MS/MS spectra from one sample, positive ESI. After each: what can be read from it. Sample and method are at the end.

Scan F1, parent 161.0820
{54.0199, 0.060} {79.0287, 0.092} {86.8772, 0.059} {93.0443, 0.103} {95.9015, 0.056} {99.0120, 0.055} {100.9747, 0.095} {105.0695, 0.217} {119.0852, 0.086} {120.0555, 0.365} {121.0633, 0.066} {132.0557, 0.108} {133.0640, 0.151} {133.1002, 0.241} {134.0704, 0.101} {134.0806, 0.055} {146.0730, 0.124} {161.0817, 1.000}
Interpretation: Tentative composition C8H9N4+. tR 1526 s.

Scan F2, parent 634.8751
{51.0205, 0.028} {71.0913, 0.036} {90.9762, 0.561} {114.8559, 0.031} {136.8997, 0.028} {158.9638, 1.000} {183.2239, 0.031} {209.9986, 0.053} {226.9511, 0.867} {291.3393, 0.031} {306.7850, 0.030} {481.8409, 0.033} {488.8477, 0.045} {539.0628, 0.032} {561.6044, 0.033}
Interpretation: Reads as inorganic or metal-containing ion. (p = 0.80). tR 1490 s.

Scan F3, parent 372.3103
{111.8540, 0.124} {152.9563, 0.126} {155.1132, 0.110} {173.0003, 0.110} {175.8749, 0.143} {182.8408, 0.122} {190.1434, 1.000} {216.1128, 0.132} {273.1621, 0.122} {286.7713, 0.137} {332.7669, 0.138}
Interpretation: The ion is C21H42NO4+. tR 1245 s.

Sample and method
Source given for the study: environmental samples
Acquired on: Q Exactive
Preparation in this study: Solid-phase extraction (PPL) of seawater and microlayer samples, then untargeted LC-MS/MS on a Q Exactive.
Sample: material: sea surface microlayer; setting: seaspray mesocosm; extract: solid-phase extraction (PPL)
Study: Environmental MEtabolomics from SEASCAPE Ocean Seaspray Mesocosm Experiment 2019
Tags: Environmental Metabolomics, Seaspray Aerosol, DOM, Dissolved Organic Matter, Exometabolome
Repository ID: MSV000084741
